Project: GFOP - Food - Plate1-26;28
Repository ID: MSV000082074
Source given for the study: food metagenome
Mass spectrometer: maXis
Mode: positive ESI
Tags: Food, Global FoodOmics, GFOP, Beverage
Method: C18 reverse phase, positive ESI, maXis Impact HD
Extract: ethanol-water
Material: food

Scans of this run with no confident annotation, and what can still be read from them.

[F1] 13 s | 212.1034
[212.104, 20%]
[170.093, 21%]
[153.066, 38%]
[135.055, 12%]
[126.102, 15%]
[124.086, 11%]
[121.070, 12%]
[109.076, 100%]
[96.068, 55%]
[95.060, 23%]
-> Precursor loses C2H2O to 170.093, C3H2O3 to 126.102. Fragment formulas: 153.066 C7H9N2O2+, 109.076 C6H9N2+. Likely N-Acetyl-3-methylhistidine, CC(=O)NC(Cc1cncn1C)C(=O)O (C9H13N3O3, [M+H]+). Likely class: Carboxylic acids and derivatives.
Ranked candidates for C9H13N3O3 [M+H]+: N-Acetyl-3-methylhistidine, CC(=O)NC(Cc1cncn1C)C(=O)O 77% | N-Acetyl-1-methyl-histidine, CC(=O)NC(Cc1cn(C)cn1)C(=O)O 3% | none of these 20%

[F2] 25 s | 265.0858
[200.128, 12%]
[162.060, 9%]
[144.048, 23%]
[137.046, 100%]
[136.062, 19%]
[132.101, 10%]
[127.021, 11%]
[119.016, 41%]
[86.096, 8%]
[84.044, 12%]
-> The ion is C9H17N2O5S+. This scan alone may not settle the call.

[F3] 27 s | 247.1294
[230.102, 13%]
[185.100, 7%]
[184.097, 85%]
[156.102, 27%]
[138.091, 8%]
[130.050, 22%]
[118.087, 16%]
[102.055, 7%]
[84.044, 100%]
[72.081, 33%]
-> Precursor loses NH3 to 230.102, C5H7NO3 to 118.087. Peaks explained: 184.097 C9H14NO3+, 84.044 C4H6NO+, 72.081 C4H10N+. Tentatively gamma-glutamylvaline, CC(C)C(NC(=O)CCC(N)C(=O)O)C(=O)O (C10H18N2O5, [M+H]+).
Ranked candidates for C10H18N2O5 [M+H]+: gamma-glutamylvaline, CC(C)C(NC(=O)CCC(N)C(=O)O)C(=O)O 56% | 2-amino-5-[[(1S)-1-carboxybutyl]amino]-5-oxopentanoic acid, CCCC(NC(=O)CCC(N)C(=O)O)C(=O)O 4% | H-glu-val-oh, CC(C)C(NC(=O)C(N)CCC(=O)O)C(=O)O 3% | none of these 37%

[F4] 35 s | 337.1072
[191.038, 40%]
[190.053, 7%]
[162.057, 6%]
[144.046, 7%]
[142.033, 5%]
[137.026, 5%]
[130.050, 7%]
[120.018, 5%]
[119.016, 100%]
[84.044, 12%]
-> Main product ions: 191.038 C7H11O4S+, 130.050 C5H8NO3+, 119.016 C4H7O2S+, 84.044 C4H6NO+. Likely Glutamyl-S-(C4H7O2)-Cysteine, CC(CSCC(NC(=O)CCC(N)C(=O)O)C(=O)O)C(=O)O or a close isomer (C12H20N2O7S, [M+H]+).
Ranked candidates for C12H20N2O7S [M+H]+: Glutamyl-S-(C4H7O2)-Cysteine, CC(CSCC(NC(=O)CCC(N)C(=O)O)C(=O)O)C(=O)O 28% | none of these 72%

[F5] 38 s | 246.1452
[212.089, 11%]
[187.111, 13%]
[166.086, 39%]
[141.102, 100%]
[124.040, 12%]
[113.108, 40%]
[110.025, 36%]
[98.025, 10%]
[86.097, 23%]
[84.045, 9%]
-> Ion C10H20N3O4+, likely [M+H]+ of C10H19N3O4; structure open. This scan alone may not settle the call.
Ranked candidates for C10H19N3O4 [M+H]+: Gly-Gly-Leu, CC(C)CC(NC(=O)CNC(=O)CN)C(=O)O 35% | Gly-Gly-Ile, CCC(C)C(NC(=O)CNC(=O)CN)C(=O)O 5% | none of these 60%

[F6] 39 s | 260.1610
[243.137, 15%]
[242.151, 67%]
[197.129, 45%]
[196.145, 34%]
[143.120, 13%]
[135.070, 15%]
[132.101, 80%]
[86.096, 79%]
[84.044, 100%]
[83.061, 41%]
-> Precursor loses CH2O2 + H2O to 196.145. Assigned ions: 197.129 C10H17N2O2+, 196.145 C10H18N3O+, 132.101 C6H14NO2+, 86.096 C5H12N+, 84.044 C4H6NO+, 83.061 C4H7N2+. [M+H]+ of C11H21N3O4; a weak lead is Gln-Leu, CC(C)CC(NC(=O)C(N)CCC(N)=O)C(=O)O or something close to it.
Ranked candidates for C11H21N3O4 [M+H]+: Gln-Leu, CC(C)CC(NC(=O)C(N)CCC(N)=O)C(=O)O 54% | Gln-Ile, CCC(C)C(NC(=O)C(N)CCC(N)=O)C(=O)O 5% | none of these 41%

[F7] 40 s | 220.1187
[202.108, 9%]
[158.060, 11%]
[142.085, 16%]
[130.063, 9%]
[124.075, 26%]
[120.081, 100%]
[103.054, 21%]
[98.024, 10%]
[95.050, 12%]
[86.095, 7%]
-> Likely pantothenic acid, CC(C)(CO)C(O)C(=O)NCCC(=O)O (C9H17NO5, [M+H]+). This scan alone may not settle the call.
Ranked candidates for C9H17NO5 [M+H]+: pantothenic acid, CC(C)(CO)C(O)C(=O)NCCC(=O)O 82% | none of these 18%

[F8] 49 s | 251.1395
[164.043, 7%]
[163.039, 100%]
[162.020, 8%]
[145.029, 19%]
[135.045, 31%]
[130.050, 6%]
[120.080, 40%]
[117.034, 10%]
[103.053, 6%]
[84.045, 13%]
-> Main product ions: 163.039 C9H7O3+, 120.080 C8H10N+. Tentatively Caffeoyl putrescin, NCCCCNC(=O)C=Cc1ccc(O)c(O)c1 (C13H18N2O3, [M+H]+).
Ranked candidates for C13H18N2O3 [M+H]+: Caffeoyl putrescin, NCCCCNC(=O)C=Cc1ccc(O)c(O)c1 58% | 4,4-diamino-1-(3,4-dihydroxyphenyl)hept-1-en-3-one, CCCC(N)(N)C(=O)C=Cc1ccc(O)c(O)c1 4% | 6,6-diamino-1-(3,4-dihydroxyphenyl)-4-methylhex-1-en-3-one, CC(CC(N)N)C(=O)C=Cc1ccc(O)c(O)c1 3% | none of these 35%

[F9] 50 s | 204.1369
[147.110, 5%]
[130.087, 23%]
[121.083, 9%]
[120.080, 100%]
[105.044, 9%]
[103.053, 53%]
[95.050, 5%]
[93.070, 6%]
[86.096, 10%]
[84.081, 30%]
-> Small ions: 93.070 C7H9+, 86.096 C5H12N+, 84.081 C5H10N+. Commonly read as 84.081 (lysine or pipecolate immonium), though other structures fit. No confident formula. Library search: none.

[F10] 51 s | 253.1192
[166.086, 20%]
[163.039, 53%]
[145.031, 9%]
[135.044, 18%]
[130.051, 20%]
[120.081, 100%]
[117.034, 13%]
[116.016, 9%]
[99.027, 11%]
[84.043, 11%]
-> Likely Ser-phe, NC(CO)C(=O)NC(Cc1ccccc1)C(=O)O or a close isomer (C12H16N2O4, [M+H]+). Likely class: Carboxylic acids and derivatives.
Ranked candidates for C12H16N2O4 [M+H]+: Ser-phe, NC(CO)C(=O)NC(Cc1ccccc1)C(=O)O 42% | none of these 58%

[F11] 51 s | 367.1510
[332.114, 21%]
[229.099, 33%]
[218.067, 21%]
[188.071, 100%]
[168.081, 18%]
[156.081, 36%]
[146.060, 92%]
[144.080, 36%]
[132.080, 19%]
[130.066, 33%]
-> Precursor loses H2O + NH3 to 332.114. Fragment formulas: 188.071 C11H10NO2+, 146.060 C9H8NO+. Likely 1-beta-D-Glucopyranosyl-L-tryptophan, NC(Cc1cn(C2OC(CO)C(O)C(O)C2O)c2ccccc12)C(=O)O (C17H22N2O7, [M+H]+). Likely class: Nucleoside and nucleotide analogues.
Ranked candidates for C17H22N2O7 [M+H]+: 1-beta-D-Glucopyranosyl-L-tryptophan, NC(Cc1cn(C2OC(CO)C(O)C(O)C2O)c2ccccc12)C(=O)O 71% | Tryptophan 2-C-mannoside, NC(Cc1c(C2OC(CO)C(O)C(O)C2O)[nH]c2ccccc12)C(=O)O 9% | none of these 20%

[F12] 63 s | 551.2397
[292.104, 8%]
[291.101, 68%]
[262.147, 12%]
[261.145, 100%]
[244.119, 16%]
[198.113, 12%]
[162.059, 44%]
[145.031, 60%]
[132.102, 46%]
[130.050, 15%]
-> Small ions: 132.102 C6H14NO2+, 130.050 C5H8NO3+. No confident formula. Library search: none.

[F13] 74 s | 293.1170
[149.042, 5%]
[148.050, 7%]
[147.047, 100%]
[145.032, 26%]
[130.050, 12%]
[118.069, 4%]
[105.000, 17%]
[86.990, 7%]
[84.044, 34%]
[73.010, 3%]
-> Fragments: 147.047 C6H11O2S+, 145.032 C6H9O2S+, 130.050 C5H8NO3+, 105.000 C3H5O2S+, 86.990 C3H3OS+, 84.044 C4H6NO+. Likely CCCSCC(NC(=O)CCC(N)C(=O)O)C(=O)O (C11H20N2O5S, [M+H]+).
Ranked candidates for C11H20N2O5S [M+H]+: CCCSCC(NC(=O)CCC(N)C(=O)O)C(=O)O 73% | none of these 27%

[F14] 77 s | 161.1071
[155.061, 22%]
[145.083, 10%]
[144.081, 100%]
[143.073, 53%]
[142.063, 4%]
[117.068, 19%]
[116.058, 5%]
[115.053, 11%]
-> Precursor loses NH3 to 144.081. Likely Tryptamine, NCCc1c[nH]c2ccccc12 (C10H12N2, [M+H]+). Likely class: Indoles and derivatives.
Ranked candidates for C10H12N2 [M+H]+: Tryptamine, NCCc1c[nH]c2ccccc12 83% | none of these 17%

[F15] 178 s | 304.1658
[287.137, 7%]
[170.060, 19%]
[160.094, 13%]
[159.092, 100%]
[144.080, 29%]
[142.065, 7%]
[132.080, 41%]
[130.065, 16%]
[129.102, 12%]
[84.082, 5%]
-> Peaks explained: 170.060 C11H8NO+, 159.092 C10H11N2+, 144.080 C10H10N+, 132.080 C9H10N+, 130.065 C9H8N+, 129.102 C6H13N2O+. Likely tryptophylvaline, CC(C)C(NC(=O)C(N)Cc1c[nH]c2ccccc12)C(=O)O or a close isomer (C16H21N3O3, [M+H]+).
Ranked candidates for C16H21N3O3 [M+H]+: tryptophylvaline, CC(C)C(NC(=O)C(N)Cc1c[nH]c2ccccc12)C(=O)O 70% | none of these 30%

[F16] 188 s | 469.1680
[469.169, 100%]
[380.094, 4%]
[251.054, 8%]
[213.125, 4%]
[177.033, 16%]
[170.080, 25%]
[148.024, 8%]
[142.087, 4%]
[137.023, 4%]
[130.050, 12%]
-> Small ions: 137.023 C7H5O3+, 130.050 C5H8NO3+. No confident formula. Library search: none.

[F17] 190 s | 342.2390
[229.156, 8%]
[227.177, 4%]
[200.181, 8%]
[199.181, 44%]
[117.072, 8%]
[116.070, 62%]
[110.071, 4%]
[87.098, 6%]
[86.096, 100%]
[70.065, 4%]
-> [M+H]+ of C17H31N3O4; a weak lead is Ile-Ile-Pro, CCC(C)C(N)C(=O)NC(C(=O)N1CCCC1C(=O)O)C(C)CC or something close to it.
Ranked candidates for C17H31N3O4 [M+H]+: Ile-Ile-Pro, CCC(C)C(N)C(=O)NC(C(=O)N1CCCC1C(=O)O)C(C)CC 25% | Ile-Leu-Pro, CCC(C)C(N)C(=O)NC(CC(C)C)C(=O)N1CCCC1C(=O)O 8% | Leu-Ile-Pro, CCC(C)C(NC(=O)C(N)CC(C)C)C(=O)N1CCCC1C(=O)O 5% | Leu-Leu-Pro, CC(C)CC(N)C(=O)NC(CC(C)C)C(=O)N1CCCC1C(=O)O 5% | none of these 57%

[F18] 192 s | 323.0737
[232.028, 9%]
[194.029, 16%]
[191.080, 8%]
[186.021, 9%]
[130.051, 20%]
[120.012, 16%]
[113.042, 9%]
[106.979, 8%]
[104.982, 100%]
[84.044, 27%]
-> Precursor loses C5H7NO3 to 194.029. Fragments: 130.051 C5H8NO3+, 84.044 C4H6NO+. Likely gamma-glutamyl-S-allylmercaptocysteine, C=CCSSCC(NC(=O)CCC(N)C(=O)O)C(=O)O (C11H18N2O5S2, [M+H]+).
Ranked candidates for C11H18N2O5S2 [M+H]+: gamma-glutamyl-S-allylmercaptocysteine, C=CCSSCC(NC(=O)CCC(N)C(=O)O)C(=O)O 75% | none of these 25%

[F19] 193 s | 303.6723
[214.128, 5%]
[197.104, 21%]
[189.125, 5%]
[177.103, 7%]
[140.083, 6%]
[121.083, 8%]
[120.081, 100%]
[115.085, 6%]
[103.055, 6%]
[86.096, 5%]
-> Small ions: 103.055 C8H7+, 86.096 C5H12N+. No confident formula. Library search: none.

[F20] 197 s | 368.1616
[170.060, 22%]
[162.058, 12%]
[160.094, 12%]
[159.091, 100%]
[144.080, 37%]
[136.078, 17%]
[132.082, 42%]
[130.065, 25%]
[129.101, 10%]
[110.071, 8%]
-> Main product ions: 170.060 C11H8NO+, 159.091 C10H11N2+, 130.065 C9H8N+. [M+H]+ of C20H21N3O4; a weak lead is Tryptophyltyrosine, NC(Cc1c[nH]c2ccccc12)C(=O)NC(Cc1ccc(O)cc1)C(=O)O or something close to it. Likely class: Carboxylic acids and derivatives.
Ranked candidates for C20H21N3O4 [M+H]+: Tryptophyltyrosine, NC(Cc1c[nH]c2ccccc12)C(=O)NC(Cc1ccc(O)cc1)C(=O)O 70% | YW dipeptide, NC(Cc1ccc(O)cc1)C(=O)NC(Cc1c[nH]c2ccccc12)C(=O)O 4% | none of these 26%

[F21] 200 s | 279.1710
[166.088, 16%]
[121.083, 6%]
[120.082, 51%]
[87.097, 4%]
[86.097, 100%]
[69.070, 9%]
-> [M+H]+ of C15H22N2O3; a weak lead is H-Ile-Phe, CCC(C)C(N)C(=O)NC(Cc1ccccc1)C(=O)O or something close to it. This scan alone may not settle the call.
Ranked candidates for C15H22N2O3 [M+H]+: H-Ile-Phe, CCC(C)C(N)C(=O)NC(Cc1ccccc1)C(=O)O 26% | H-Leu-Phe-OH, CC(C)CC(N)C(=O)NC(Cc1ccccc1)C(=O)O 16% | none of these 58%

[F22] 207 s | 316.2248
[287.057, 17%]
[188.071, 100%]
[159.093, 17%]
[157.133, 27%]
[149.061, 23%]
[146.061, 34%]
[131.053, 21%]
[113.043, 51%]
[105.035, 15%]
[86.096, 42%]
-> Best ion formula, uncertain: C15H30N3O4+. This scan alone may not settle the call. Some main peaks are unassigned, so the spectrum may be mixed.

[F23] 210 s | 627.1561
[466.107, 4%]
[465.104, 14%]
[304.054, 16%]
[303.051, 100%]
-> The ion is C27H31O17+.

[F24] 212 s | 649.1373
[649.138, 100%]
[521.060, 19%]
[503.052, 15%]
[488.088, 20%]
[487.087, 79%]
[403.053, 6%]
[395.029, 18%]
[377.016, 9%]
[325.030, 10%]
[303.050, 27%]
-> Precursor loses C12H20O10 to 325.030. Fragments: 487.087 C23H19O12+, 303.050 C15H11O7+. [M+Na]+ of C27H30O17; a weak lead is q-Gal-glu, O=c1c(OC2OC(CO)C(O)C(O)C2O)c(-c2ccc(O)c(O)c2)oc2cc(OC3OC(CO)C(O)C(O)C3O)cc(O)c12 or something close to it.
Ranked candidates for C27H30O17 [M+Na]+: q-Gal-glu, O=c1c(OC2OC(CO)C(O)C(O)C2O)c(-c2ccc(O)c(O)c2)oc2cc(OC3OC(CO)C(O)C(O)C3O)cc(O)c12 10% | none of these 90%

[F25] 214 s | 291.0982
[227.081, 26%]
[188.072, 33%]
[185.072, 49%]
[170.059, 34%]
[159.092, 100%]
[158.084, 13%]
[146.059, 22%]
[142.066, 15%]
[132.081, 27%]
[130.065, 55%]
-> Precursor loses CH2O2 + H2O to 227.081. Peaks explained: 185.072 C11H9N2O+, 159.092 C10H11N2+, 130.065 C9H8N+. Tentatively Malonyltryptophan, O=C(O)CC(=O)NC(Cc1c[nH]c2ccccc12)C(=O)O (C14H14N2O5, [M+H]+). Likely class: Carboxylic acids and derivatives.
Ranked candidates for C14H14N2O5 [M+H]+: Malonyltryptophan, O=C(O)CC(=O)NC(Cc1c[nH]c2ccccc12)C(=O)O 67% | none of these 33%

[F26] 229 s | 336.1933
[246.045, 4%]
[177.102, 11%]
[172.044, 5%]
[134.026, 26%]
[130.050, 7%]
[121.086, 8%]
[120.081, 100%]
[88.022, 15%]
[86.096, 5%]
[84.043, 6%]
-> Ion C17H26N3O4+, likely [M+H]+ of C17H25N3O4; structure open. This scan alone may not settle the call.
Ranked candidates for C17H25N3O4 [M+H]+: Gly-Leu-Phe, CC(C)CC(NC(=O)CN)C(=O)NC(Cc1ccccc1)C(=O)O 12% | Phe-Gly-Ile, CCC(C)C(NC(=O)CNC(=O)C(N)Cc1ccccc1)C(=O)O 7% | Leu-Gly-Phe, CC(C)CC(N)C(=O)NCC(=O)NC(Cc1ccccc1)C(=O)O 5% | Phe-Gly-Leu, CC(C)CC(NC(=O)CNC(=O)C(N)Cc1ccccc1)C(=O)O 4% | Phe-Ile-Gly, CCC(C)C(NC(=O)C(N)Cc1ccccc1)C(=O)NCC(=O)O 4% | none of these 68%

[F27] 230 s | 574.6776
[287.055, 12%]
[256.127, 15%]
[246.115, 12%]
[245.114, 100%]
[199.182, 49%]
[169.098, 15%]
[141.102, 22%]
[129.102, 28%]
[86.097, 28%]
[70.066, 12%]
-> Small ions: 169.098 C8H13N2O2+, 141.102 C7H13N2O+, 129.102 C6H13N2O+, 86.097 C5H12N+. Commonly read as 86.097 (leucine or isoleucine immonium), though other structures fit. No confident formula. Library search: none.

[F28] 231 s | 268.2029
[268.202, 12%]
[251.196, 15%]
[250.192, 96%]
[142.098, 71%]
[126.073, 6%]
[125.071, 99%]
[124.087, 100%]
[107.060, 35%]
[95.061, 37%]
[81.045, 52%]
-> Precursor loses H2O to 250.192. Main product ions: 250.192 C14H24N3O+, 125.071 C6H9N2O+, 124.087 C6H10N3+. Tentatively CCCCCCCC(=O)NC(CO)Cc1cnc[nH]1 (C14H25N3O2, [M+H]+). Likely class: Fatty Acyls.
Ranked candidates for C14H25N3O2 [M+H]+: CCCCCCCC(=O)NC(CO)Cc1cnc[nH]1 64% | none of these 36%

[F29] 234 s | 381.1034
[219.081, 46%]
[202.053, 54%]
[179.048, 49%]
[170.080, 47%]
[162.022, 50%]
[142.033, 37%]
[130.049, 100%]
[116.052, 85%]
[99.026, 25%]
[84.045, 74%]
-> Small ions: 84.045 C4H6NO+. Commonly read as 84.045 (glutamate or glutamine fragment), though other structures fit. No confident formula. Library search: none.

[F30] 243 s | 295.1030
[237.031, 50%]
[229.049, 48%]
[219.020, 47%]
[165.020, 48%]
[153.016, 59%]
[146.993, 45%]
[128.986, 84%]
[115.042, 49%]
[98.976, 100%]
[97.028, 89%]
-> The ion is C11H19O9+. This scan alone may not settle the call. Some main peaks are unassigned, so the spectrum may be mixed.

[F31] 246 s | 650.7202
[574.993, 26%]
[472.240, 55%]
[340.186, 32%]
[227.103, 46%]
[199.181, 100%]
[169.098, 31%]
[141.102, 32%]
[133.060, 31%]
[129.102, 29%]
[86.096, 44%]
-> Small ions: 141.102 C7H13N2O+, 129.102 C6H13N2O+, 86.096 C5H12N+. Commonly read as 86.096 (leucine or isoleucine immonium), though other structures fit. No confident formula. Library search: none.

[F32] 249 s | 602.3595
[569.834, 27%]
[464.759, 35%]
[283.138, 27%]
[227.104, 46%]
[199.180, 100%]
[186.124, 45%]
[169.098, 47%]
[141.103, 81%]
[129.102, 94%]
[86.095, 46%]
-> Small ions: 169.098 C8H13N2O2+, 129.102 C6H13N2O+. No confident formula. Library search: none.

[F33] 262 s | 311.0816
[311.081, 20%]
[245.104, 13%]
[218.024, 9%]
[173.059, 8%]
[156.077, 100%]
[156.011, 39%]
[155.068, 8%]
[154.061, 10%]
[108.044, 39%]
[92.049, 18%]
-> Likely Sulfadimethoxine, COc1cc(NS(=O)(=O)c2ccc(N)cc2)nc(OC)n1 (C12H14N4O4S, [M+H]+).
Ranked candidates for C12H14N4O4S [M+H]+: Sulfadimethoxine, COc1cc(NS(=O)(=O)c2ccc(N)cc2)nc(OC)n1 79% | sulphamoprine, COc1cc(OC)nc(NS(=O)(=O)c2ccc(N)cc2)n1 9% | Sulfadoxine, COc1ncnc(NS(=O)(=O)c2ccc(N)cc2)c1OC 5% | none of these 7%

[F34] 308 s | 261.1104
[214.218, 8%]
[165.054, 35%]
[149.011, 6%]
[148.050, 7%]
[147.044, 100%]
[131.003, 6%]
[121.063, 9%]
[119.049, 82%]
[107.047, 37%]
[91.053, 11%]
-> Ion C13H18NaO4+, likely [M+Na]+ of C13H18O4; structure open. Another ion of the same compound would help confirm this.
